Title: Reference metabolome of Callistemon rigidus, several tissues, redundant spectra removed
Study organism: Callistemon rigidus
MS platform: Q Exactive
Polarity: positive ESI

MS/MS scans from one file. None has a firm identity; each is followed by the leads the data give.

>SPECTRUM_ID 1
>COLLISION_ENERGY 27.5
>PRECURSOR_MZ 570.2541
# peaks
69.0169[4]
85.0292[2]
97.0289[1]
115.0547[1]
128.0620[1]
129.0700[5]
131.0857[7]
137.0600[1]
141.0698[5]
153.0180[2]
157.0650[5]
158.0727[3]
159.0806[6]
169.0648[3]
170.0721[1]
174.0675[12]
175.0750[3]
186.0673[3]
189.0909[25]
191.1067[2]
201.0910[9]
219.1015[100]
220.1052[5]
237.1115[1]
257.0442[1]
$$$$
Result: [M+NH4]+ of C27H36O12; a weak lead is 5'-Methoxyisolariciresinol 3alpha-O-beta-glucopyranoside, COc1cc2c(cc1O)C(c1cc(OC)c(O)c(OC)c1)C(COC1OC(CO)C(O)C(O)C1O)C(CO)C2 or something close to it. Likely class: Lignan glycosides. Estimated probability 0.52.
Peak formulas, by exact mass: 219.1015 C13H15O3+ | 201.0910 C13H13O2+ | 189.0909 C12H13O2+ | 174.0675 C11H10O2+• | 159.0806 C11H11O+ | 157.0650 C11H9O+ | 141.0698 C11H9+ | 131.0857 C10H11+ | 129.0700 C10H9+
Candidates for C27H36O12 [M+NH4]+, with the chance of each: 5'-Methoxyisolariciresinol 3alpha-O-beta-glucopyranoside, COc1cc2c(cc1O)C(c1cc(OC)c(O)c(OC)c1)C(COC1OC(CO)C(O)C(O)C1O)C(CO)C2 0.17 | Lyoniside, COc1cc(C2c3c(cc(OC)c(O)c3OC)CC(CO)C2COC2OCC(O)C(O)C2O)cc(OC)c1O 0.13 | not listed 0.70

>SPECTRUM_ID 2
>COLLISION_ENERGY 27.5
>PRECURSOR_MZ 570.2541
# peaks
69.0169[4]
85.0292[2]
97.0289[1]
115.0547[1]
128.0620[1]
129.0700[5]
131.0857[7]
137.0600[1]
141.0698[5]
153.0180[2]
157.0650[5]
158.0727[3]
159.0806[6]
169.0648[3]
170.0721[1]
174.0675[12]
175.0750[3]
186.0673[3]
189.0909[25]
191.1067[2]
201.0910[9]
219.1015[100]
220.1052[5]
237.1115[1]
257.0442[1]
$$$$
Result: [M+NH4]+ of C27H36O12; a weak lead is 5'-Methoxyisolariciresinol 3alpha-O-beta-glucopyranoside, COc1cc2c(cc1O)C(c1cc(OC)c(O)c(OC)c1)C(COC1OC(CO)C(O)C(O)C1O)C(CO)C2 or something close to it. Estimated probability 0.52.
Peak formulas, by exact mass: 219.1015 C13H15O3+ | 201.0910 C13H13O2+ | 189.0909 C12H13O2+ | 174.0675 C11H10O2+• | 159.0806 C11H11O+ | 157.0650 C11H9O+ | 141.0698 C11H9+ | 131.0857 C10H11+ | 129.0700 C10H9+
Candidates for C27H36O12 [M+NH4]+, with the chance of each: 5'-Methoxyisolariciresinol 3alpha-O-beta-glucopyranoside, COc1cc2c(cc1O)C(c1cc(OC)c(O)c(OC)c1)C(COC1OC(CO)C(O)C(O)C1O)C(CO)C2 0.17 | Lyoniside, COc1cc(C2c3c(cc(OC)c(O)c3OC)CC(CO)C2COC2OCC(O)C(O)C2O)cc(OC)c1O 0.13 | not listed 0.70

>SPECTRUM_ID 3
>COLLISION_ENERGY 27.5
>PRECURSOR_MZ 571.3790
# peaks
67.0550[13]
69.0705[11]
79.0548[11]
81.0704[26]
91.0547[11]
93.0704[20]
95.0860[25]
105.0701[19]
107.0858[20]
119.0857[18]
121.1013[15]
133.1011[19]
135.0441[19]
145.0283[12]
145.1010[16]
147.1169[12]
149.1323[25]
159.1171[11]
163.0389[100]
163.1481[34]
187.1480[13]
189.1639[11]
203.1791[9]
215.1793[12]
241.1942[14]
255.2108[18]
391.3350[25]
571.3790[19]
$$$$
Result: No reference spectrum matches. Tentative formulas, best first: C38H51O4+, score 0.51. Top candidate: [M+H]+ of C38H50O4. Under C38H51O4+: peaks explained: 255.2108 C19H27+, 215.1793 C16H23+, 203.1791 C15H23+, 189.1639 C14H21+, 187.1480 C14H19+, 163.1481 C12H19+, 163.0389 C9H7O3+, 159.1171 C12H15+, 149.1323 C11H17+, 147.1169 C11H15+, 145.1010 C11H13+, 145.0283 C9H5O2+, 135.0441 C8H7O2+, 133.1011 C10H13+, 121.1013 C9H13+, 119.0857 C9H11+, 107.0858 C8H11+, 105.0701 C8H9+, 95.0860 C7H11+, 93.0704 C7H9+, 91.0547 C7H7+, 81.0704 C6H9+, 79.0548 C6H7+, 69.0705 C5H9+, 67.0550 C5H7+.

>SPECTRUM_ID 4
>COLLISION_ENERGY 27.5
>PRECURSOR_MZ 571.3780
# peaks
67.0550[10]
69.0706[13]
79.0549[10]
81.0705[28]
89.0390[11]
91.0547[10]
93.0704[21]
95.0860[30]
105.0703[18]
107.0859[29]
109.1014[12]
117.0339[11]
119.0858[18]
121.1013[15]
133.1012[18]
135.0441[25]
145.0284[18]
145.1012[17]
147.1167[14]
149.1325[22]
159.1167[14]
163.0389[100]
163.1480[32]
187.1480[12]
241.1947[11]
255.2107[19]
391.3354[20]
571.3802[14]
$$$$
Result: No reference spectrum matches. Tentative formulas, best first: C38H51O4+, score 0.83; C30H55N2O6S+, score 0.15. Top candidate: [M+H]+ of C38H50O4. Under C38H51O4+: fragment formulas: 391.3354 C29H43+, 255.2107 C19H27+, 241.1947 C18H25+, 187.1480 C14H19+, 163.1480 C12H19+, 163.0389 C9H7O3+, 159.1167 C12H15+, 149.1325 C11H17+, 147.1167 C11H15+, 145.1012 C11H13+, 145.0284 C9H5O2+, 135.0441 C8H7O2+, 133.1012 C10H13+, 121.1013 C9H13+, 119.0858 C9H11+, 117.0339 C8H5O+, 109.1014 C8H13+, 107.0859 C8H11+, 105.0703 C8H9+, 95.0860 C7H11+, 93.0704 C7H9+, 91.0547 C7H7+, 89.0390 C7H5+, 81.0705 C6H9+, 79.0549 C6H7+, 69.0706 C5H9+, 67.0550 C5H7+.

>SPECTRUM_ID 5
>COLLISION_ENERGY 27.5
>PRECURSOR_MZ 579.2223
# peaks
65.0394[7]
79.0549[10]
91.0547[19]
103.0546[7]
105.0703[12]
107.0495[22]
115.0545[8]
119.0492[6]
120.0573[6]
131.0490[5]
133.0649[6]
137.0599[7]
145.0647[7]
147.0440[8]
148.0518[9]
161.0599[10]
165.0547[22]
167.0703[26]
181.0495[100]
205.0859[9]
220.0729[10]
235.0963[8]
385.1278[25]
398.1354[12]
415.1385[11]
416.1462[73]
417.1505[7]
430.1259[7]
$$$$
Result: Ion formula probably C32H35O10+. Estimated probability 0.76.
Peak formulas, by exact mass: 416.1462 C22H24O8+• | 415.1385 C22H23O8+ | 398.1354 C22H22O7+• | 385.1278 C21H21O7+ | 235.0963 C13H15O4+ | 220.0729 C12H12O4+• | 205.0859 C12H13O3+ | 181.0495 C9H9O4+ | 167.0703 C9H11O3+ | 165.0547 C9H9O3+ | 161.0599 C10H9O2+ | 147.0440 C9H7O2+ | 145.0647 C10H9O+ | 137.0599 C8H9O2+ | 133.0649 C9H9O+ | 131.0490 C9H7O+ | 119.0492 C8H7O+ | 115.0545 C9H7+ | 107.0495 C7H7O+ | 105.0703 C8H9+ | 103.0546 C8H7+ | 91.0547 C7H7+ | 79.0549 C6H7+ | 65.0394 C5H5+

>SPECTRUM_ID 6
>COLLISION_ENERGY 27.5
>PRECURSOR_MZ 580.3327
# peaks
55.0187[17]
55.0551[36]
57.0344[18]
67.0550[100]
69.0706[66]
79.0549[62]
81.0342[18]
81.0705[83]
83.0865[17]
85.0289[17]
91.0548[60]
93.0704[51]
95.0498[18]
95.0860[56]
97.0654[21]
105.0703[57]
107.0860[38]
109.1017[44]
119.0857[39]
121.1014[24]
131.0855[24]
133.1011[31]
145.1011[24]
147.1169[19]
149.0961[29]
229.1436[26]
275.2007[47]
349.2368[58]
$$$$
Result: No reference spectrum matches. No confident formula. Small ions: 149.0961 C10H13O+, 147.1169 C11H15+, 145.1011 C11H13+, 133.1011 C10H13+, 131.0855 C10H11+, 121.1014 C9H13+, 119.0857 C9H11+, 109.1017 C8H13+, 107.0860 C8H11+, 105.0703 C8H9+, 97.0654 C6H9O+, 95.0860 C7H11+, 95.0498 C6H7O+, 93.0704 C7H9+, 91.0548 C7H7+, 85.0289 C4H5O2+, 81.0705 C6H9+, 79.0549 C6H7+. Commonly read as 91.0548 (benzyl or tropylium), though other structures fit.

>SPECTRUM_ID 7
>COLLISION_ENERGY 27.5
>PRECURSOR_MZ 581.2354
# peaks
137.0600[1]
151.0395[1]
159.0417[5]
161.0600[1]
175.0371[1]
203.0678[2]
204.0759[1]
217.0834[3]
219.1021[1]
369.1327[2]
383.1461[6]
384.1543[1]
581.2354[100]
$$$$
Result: [M+Na]+ of C30H38O10; a weak lead is COc1cc(CC(CO)C(CO)Cc2ccc(OC(CO)C(O)c3ccc(O)c(OC)c3)c(OC)c2)ccc1O or something close to it. Likely class: Dibenzylbutane lignans. Estimated probability 0.51.
Peak formulas, by exact mass: 581.2354 precursor | 384.1543 C20H25NaO6+• | 383.1461 C20H24NaO6+ | 219.1021 C13H15O3+ | 217.0834 C11H14NaO3+ | 204.0759 C10H13NaO3+• | 203.0678 C10H12NaO3+ | 175.0371 C8H8NaO3+ | 161.0600 C10H9O2+ | 159.0417 C8H8NaO2+ | 151.0395 C8H7O3+ | 137.0600 C8H9O2+
Candidates for C30H38O10 [M+Na]+, with the chance of each: COc1cc(CC(CO)C(CO)Cc2ccc(OC(CO)C(O)c3ccc(O)c(OC)c3)c(OC)c2)ccc1O 0.21 | not listed 0.79

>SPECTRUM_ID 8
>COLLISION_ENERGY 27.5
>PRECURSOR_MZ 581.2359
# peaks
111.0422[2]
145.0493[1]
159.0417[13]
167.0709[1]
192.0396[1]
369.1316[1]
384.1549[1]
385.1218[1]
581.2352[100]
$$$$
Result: Tentatively COc1cc(CC(CO)C(CO)Cc2ccc(OC(CO)C(O)c3ccc(O)c(OC)c3)c(OC)c2)ccc1O (C30H38O10, [M+Na]+). Estimated probability 0.51.
Peak formulas, by exact mass: 581.2352 precursor | 384.1549 C20H25NaO6+• | 167.0709 C9H11O3+ | 159.0417 C8H8NaO2+ | 111.0422 C4H8NaO2+
Candidates for C30H38O10 [M+Na]+, with the chance of each: COc1cc(CC(CO)C(CO)Cc2ccc(OC(CO)C(O)c3ccc(O)c(OC)c3)c(OC)c2)ccc1O 0.51 | not listed 0.49
